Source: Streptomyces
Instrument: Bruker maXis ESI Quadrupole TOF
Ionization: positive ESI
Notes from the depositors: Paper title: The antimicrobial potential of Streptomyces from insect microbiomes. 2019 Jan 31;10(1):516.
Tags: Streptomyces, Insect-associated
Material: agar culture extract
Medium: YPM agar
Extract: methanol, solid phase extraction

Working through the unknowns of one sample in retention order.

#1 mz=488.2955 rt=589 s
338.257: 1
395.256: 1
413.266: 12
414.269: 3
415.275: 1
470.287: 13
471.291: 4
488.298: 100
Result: Likely glycocholic acid, CC(CCC(=O)NCC(=O)O)C1CCC2C3C(O)CC4CC(O)CCC4(C)C3CC(O)C12C or a close isomer (C26H43NO6, [M+Na]+).
Ranked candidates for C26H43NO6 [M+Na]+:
  glycocholic acid, CC(CCC(=O)NCC(=O)O)C1CCC2C3C(O)CC4CC(O)CCC4(C)C3CC(O)C12C, p=39%
  CC(CCC(=O)NCC(=O)O)C1CCC2C3CC(O)C4CC(O)CCC4(C)C3CC(O)C12C, p=11%
  CC(CCC(=O)NCC(=O)O)C1CCC2C3(O)CCC4CC(O)CCC4(C)C3CC(O)C12C, p=5%
  not listed, p=45%
Assigned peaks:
  488.298: precursor
  470.287: C26H41NNaO5+ (loss of H2O)
  413.266: C24H38NaO4+ (loss of C2H5NO2)
  338.257: C16H36NO6+

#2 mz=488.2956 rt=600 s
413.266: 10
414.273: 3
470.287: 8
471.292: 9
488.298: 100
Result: Likely glycocholic acid, CC(CCC(=O)NCC(=O)O)C1CCC2C3C(O)CC4CC(O)CCC4(C)C3CC(O)C12C or a close isomer (C26H43NO6, [M+Na]+).
Ranked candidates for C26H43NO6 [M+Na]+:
  glycocholic acid, CC(CCC(=O)NCC(=O)O)C1CCC2C3C(O)CC4CC(O)CCC4(C)C3CC(O)C12C, p=39%
  CC(CCC(=O)NCC(=O)O)C1CCC2C3CC(O)C4CC(O)CCC4(C)C3CC(O)C12C, p=11%
  CC(CCC(=O)NCC(=O)O)C1CCC2C3(O)CCC4CC(O)CCC4(C)C3CC(O)C12C, p=5%
  not listed, p=45%
Assigned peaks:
  488.298: precursor
  470.287: C26H41NNaO5+ (loss of H2O)
  413.266: C24H38NaO4+ (loss of C2H5NO2)

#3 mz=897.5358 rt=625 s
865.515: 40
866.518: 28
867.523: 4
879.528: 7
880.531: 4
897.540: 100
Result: Precursor loses H2O to 879.528, CH4O to 865.515. No confident formula. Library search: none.

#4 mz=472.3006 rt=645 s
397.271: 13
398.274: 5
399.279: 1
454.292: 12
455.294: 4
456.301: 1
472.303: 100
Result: [M+Na]+ of C26H43NO5; best candidate, uncertain: glycodeoxycholic acid, CC(CCC(=O)NCC(=O)O)C1CCC2C3CCC4CC(O)CCC4(C)C3CC(O)C12C. Likely class: Steroids and steroid derivatives.
Ranked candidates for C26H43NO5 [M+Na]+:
  glycodeoxycholic acid, CC(CCC(=O)NCC(=O)O)C1CCC2C3CCC4CC(O)CCC4(C)C3CC(O)C12C, p=68%
  Glycoursodeoxycholic acid, CC(CCC(=O)NCC(=O)O)C1CCC2C3C(O)CC4CC(O)CCC4(C)C3CCC12C, p=4%
  Glycohyodeoxycholic acid, CC(CCC(=O)NCC(=O)O)C1CCC2C3CC(O)C4CC(O)CCC4(C)C3CCC12C, p=4%
  not listed, p=24%
Assigned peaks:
  472.303: precursor
  454.292: C26H41NNaO4+ (loss of H2O)
  397.271: C24H38NaO3+ (loss of C2H5NO2)

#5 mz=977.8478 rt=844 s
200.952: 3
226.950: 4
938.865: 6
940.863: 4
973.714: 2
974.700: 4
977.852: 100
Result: Reads as siloxane background ion. A better scan would help confirm this.

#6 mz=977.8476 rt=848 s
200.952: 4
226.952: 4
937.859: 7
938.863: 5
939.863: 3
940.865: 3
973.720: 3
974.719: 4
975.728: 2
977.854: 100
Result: Reads as siloxane background ion. A better scan would help confirm this.

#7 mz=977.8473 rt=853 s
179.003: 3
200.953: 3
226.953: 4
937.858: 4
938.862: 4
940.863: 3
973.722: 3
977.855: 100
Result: Reads as siloxane background ion. A better scan would help confirm this.

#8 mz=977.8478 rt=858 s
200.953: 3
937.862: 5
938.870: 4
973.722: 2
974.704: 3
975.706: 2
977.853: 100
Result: Reads as siloxane background ion. A better scan would help confirm this.

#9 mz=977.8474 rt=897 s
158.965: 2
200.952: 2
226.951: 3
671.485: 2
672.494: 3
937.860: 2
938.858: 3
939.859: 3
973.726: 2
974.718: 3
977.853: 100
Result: Reads as siloxane background ion. A better scan would help confirm this.

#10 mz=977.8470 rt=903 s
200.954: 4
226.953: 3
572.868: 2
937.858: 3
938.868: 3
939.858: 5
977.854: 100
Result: Reads as siloxane background ion. A better scan would help confirm this.

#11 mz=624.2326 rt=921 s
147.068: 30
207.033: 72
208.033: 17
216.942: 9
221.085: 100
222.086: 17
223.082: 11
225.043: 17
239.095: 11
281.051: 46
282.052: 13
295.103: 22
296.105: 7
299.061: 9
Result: Reads as siloxane background ion.
